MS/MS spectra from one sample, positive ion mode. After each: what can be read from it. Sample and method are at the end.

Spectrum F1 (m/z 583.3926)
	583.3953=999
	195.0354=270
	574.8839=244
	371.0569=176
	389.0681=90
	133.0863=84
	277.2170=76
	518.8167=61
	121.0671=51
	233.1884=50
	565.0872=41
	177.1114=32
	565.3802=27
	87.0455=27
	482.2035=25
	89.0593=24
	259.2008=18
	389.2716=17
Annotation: Neutral losses: H2O to 565.3802. Fragments with one fitting formula: 89.0593 C4H9O2+. Eluted at 61 s.

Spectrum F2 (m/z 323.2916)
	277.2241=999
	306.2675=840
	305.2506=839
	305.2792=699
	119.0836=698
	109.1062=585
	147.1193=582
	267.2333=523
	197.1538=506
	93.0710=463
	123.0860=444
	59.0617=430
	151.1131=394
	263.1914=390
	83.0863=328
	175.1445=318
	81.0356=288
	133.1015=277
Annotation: Fragments with one fitting formula: 93.0710 C7H9+, 83.0863 C6H11+. Eluted at 88 s.

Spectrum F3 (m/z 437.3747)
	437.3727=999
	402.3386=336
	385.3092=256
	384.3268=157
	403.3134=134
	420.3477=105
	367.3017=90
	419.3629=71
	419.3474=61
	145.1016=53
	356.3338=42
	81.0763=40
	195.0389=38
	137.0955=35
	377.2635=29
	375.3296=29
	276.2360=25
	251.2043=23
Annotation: Tentative composition C26H49N2O3+. This scan alone may not settle the call. (p = 0.69). Eluted at 55 s.
Peak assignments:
437.3727 = C26H49N2O3+ precursor
420.3477 = C26H46NO3+ (loss of NH3)
419.3629 = C26H47N2O2+ (loss of H2O)
402.3386 = C26H44NO2+ (loss of H2O + NH3)
384.3268 = C26H42NO+ (loss of 2 H2O + NH3)
356.3338 = C25H42N+ (loss of CH7NO3)
145.1016 = C11H13+
137.0955 = C9H13O+

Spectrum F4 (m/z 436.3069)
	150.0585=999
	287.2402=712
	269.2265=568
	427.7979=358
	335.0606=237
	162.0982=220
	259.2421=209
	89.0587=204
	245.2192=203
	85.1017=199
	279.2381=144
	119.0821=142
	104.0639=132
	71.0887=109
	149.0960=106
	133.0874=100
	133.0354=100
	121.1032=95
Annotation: Tentative composition C25H42NO5+. Eluted at 81 s.

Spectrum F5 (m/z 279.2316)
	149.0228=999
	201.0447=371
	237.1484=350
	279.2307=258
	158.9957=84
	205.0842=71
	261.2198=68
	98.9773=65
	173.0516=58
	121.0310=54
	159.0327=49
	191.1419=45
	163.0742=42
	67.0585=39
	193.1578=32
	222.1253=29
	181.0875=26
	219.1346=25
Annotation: Tentative composition C18H31O2+. Another ion of the same compound would help confirm this. Much of the strong signal is not assigned to this ion. Eluted at 90 s.

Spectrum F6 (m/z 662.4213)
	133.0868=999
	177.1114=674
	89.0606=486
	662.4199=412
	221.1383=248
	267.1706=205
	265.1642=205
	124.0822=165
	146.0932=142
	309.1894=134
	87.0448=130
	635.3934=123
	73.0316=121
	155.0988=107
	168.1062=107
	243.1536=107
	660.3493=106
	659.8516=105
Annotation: Fragments with one fitting formula: 133.0868 C6H13O3+, 89.0606 C4H9O2+, 87.0448 C4H7O2+. Commonly read as 133.0868 (polyethylene glycol unit), 89.0606 (polyethylene glycol unit), though other structures fit. Eluted at 19 s.

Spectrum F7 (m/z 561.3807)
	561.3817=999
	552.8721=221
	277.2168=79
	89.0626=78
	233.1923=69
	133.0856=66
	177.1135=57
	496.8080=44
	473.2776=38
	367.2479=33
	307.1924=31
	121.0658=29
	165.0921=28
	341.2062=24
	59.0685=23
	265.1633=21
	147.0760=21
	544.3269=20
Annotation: Fragments with one fitting formula: 147.0760 C5H11N2O3+, 121.0658 C8H9O+. Eluted at 61 s.

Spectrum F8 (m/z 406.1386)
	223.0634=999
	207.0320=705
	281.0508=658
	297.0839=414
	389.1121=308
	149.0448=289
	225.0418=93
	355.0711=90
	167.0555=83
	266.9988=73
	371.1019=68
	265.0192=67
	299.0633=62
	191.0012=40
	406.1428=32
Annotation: Likely siloxane background ion. (p = 0.95). Eluted at 88 s.

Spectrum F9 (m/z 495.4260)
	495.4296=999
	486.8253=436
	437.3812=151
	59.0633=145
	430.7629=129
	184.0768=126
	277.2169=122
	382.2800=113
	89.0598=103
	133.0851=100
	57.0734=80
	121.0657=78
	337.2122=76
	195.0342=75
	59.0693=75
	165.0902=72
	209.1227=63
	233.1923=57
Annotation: Fragments with one fitting formula: 121.0657 C8H9O+, 89.0598 C4H9O2+. Commonly read as 89.0598 (polyethylene glycol unit), though other structures fit. Eluted at 64 s.

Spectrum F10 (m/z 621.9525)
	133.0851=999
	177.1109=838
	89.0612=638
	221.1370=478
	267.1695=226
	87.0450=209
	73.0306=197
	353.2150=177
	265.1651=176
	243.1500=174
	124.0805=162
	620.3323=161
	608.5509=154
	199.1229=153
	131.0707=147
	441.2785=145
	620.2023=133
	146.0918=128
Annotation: Fragments with one fitting formula: 146.0918 C5H12N3O2+, 87.0450 C4H7O2+. Eluted at 19 s.

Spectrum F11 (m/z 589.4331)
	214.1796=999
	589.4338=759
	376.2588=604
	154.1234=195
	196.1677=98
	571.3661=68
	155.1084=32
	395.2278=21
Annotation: Fragments with one fitting formula: 154.1234 C9H16NO+. Tentative formulas, best first: C33H57N4O5+, score 0.23. Eluted at 38 s.

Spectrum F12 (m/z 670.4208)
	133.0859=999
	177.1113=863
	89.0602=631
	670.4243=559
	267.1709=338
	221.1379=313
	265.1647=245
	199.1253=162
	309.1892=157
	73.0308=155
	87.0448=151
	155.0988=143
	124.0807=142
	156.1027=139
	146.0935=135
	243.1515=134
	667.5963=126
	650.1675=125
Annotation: Likely heptaethylene glycol, OCCOCCOCCOCCOCCOCCOCCO (C14H30O8, [2M+NH4]+). Another ion of the same compound would help confirm this. (p = 0.89). Eluted at 20 s.
Peak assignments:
670.4243 = C28H64NO16+ precursor
309.1892 = C14H29O7+ (piece *CCOCCOCCOCCOCCOCCOCCO)
265.1647 = C12H25O6+ (piece *CCOCCOCCOCCOCCOCCO)
221.1379 = C10H21O5+ (piece *CCOCCOCCOCCOCCO)
177.1113 = C8H17O4+ (piece *CCOCCOCCOCCO)
156.1027 = C8H14NO2+
133.0859 = C6H13O3+ (piece *CCOCCOCCO)
89.0602 = C4H9O2+ (piece *CCOCCO)
87.0448 = C4H7O2+

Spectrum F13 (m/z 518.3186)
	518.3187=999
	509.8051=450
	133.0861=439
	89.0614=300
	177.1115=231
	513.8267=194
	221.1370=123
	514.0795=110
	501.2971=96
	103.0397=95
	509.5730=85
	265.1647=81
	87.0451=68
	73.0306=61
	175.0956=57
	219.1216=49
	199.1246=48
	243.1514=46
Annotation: Fragments with one fitting formula: 103.0397 C4H7O3+, 87.0451 C4H7O2+. Eluted at 22 s.

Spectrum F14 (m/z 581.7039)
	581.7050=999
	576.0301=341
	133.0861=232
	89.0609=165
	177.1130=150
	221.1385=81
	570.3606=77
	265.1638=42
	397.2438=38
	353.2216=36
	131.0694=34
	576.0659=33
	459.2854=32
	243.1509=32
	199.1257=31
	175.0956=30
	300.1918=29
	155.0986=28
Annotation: Fragments with one fitting formula: 89.0609 C4H9O2+. Commonly read as 89.0609 (polyethylene glycol unit), though other structures fit. Eluted at 23 s.

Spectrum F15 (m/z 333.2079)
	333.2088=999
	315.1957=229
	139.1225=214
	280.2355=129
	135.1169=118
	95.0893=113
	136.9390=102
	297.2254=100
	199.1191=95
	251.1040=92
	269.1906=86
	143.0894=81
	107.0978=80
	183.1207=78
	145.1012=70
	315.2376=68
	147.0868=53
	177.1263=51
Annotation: Neutral losses: CH2O2 + H2O to 269.1906. Fragments with one fitting formula: 145.1012 C11H13+, 135.1169 C10H15+. Eluted at 30 s.

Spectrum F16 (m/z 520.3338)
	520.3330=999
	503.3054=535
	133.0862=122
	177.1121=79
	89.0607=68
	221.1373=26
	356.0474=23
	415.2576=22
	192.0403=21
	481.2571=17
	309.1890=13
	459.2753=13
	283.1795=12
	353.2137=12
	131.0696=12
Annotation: Likely undecaethylene glycol, OCCOCCOCCOCCOCCOCCOCCOCCOCCOCCOCCO (C22H46O12, [M+NH4]+). (p = 0.83). Eluted at 25 s.
Peak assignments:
520.3330 = C22H50NO12+ precursor
503.3054 = C22H47O12+ (loss of NH3)
221.1373 = C10H21O5+ (piece *CCOCCOCCOCCOCCO)
177.1121 = C8H17O4+ (piece *CCOCCOCCOCCO)
133.0862 = C6H13O3+ (piece *CCOCCOCCO)
89.0607 = C4H9O2+ (piece *CCOCCO)
Possible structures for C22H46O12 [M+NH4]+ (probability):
undecaethylene glycol, OCCOCCOCCOCCOCCOCCOCCOCCOCCOCCOCCO 83%
none of these 17%

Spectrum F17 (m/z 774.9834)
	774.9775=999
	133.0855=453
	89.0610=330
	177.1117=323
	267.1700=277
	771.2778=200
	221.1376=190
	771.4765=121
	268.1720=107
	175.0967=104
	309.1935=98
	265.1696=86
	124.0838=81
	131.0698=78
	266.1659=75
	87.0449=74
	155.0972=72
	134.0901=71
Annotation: Fragments with one fitting formula: 89.0610 C4H9O2+, 87.0449 C4H7O2+. Commonly read as 89.0610 (polyethylene glycol unit), though other structures fit. Eluted at 21 s.

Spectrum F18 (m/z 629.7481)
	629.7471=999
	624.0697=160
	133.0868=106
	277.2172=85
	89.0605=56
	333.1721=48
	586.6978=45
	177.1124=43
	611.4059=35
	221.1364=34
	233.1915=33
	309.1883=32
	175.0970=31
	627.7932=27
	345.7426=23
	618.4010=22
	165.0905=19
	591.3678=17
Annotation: Fragments with one fitting formula: 133.0868 C6H13O3+, 89.0605 C4H9O2+. Commonly read as 133.0868 (polyethylene glycol unit), 89.0605 (polyethylene glycol unit), though other structures fit. Eluted at 50 s.

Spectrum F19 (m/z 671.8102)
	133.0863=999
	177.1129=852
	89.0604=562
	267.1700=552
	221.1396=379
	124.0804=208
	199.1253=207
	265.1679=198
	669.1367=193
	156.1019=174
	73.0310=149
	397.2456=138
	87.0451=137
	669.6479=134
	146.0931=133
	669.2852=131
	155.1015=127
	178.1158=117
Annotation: Fragments with one fitting formula: 89.0604 C4H9O2+, 87.0451 C4H7O2+. Commonly read as 89.0604 (polyethylene glycol unit), though other structures fit. Eluted at 20 s.

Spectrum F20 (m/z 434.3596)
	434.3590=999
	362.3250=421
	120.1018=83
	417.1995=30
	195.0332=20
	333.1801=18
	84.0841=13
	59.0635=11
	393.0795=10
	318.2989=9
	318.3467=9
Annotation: Fragments with one fitting formula: 120.1018 C5H14NO2+. Tentative formulas, best first: C22H48N3O5+, score 0.18. Eluted at 55 s.

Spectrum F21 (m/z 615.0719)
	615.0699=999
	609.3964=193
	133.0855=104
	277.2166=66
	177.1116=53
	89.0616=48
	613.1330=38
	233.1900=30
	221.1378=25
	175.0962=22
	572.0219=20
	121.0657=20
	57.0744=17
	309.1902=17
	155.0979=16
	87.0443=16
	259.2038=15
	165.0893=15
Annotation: Fragments with one fitting formula: 121.0657 C8H9O+, 87.0443 C4H7O2+. Eluted at 50 s.

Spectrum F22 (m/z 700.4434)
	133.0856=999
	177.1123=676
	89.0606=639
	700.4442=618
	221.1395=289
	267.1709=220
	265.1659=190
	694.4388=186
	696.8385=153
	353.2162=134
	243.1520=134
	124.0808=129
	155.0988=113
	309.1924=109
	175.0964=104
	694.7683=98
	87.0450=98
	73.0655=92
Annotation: Fragments with one fitting formula: 89.0606 C4H9O2+, 87.0450 C4H7O2+, 73.0655 C4H9O+. Commonly read as 89.0606 (polyethylene glycol unit), though other structures fit. Eluted at 20 s.

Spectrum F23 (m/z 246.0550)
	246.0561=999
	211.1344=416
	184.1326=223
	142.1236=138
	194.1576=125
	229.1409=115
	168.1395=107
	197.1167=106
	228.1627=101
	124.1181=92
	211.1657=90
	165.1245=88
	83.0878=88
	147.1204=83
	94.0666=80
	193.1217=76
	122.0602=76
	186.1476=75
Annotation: Not annotated. Eluted at 30 s.

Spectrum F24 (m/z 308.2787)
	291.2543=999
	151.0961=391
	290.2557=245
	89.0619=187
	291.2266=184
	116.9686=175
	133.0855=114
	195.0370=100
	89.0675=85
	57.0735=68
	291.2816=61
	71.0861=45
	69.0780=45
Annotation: Tentative composition C16H38NO4+. The call may need more than this one scan. (p = 0.72). Eluted at 82 s.
Peak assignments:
291.2543 = C16H35O4+ (loss of NH3)
151.0961 = C6H15O4+
71.0861 = C5H11+
Possible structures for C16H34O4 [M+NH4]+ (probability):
2-[2-(2-decoxyethoxy)ethoxy]ethanol, CCCCCCCCCCOCCOCCOCCO 25%
2-[2-(2-decan-2-yloxyethoxy)ethoxy]ethanol, CCCCCCCCC(C)OCCOCCOCCO 11%
none of these 64%

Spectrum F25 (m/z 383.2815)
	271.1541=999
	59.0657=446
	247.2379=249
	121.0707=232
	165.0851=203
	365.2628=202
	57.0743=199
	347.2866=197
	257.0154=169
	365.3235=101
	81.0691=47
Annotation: Tentative composition C22H39O5+. Another ion of the same compound would help confirm this. Eluted at 81 s.

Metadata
Organism: Rattus norvegicus
Material: mammary gland fat pad
Method: QTOF positive mode
Data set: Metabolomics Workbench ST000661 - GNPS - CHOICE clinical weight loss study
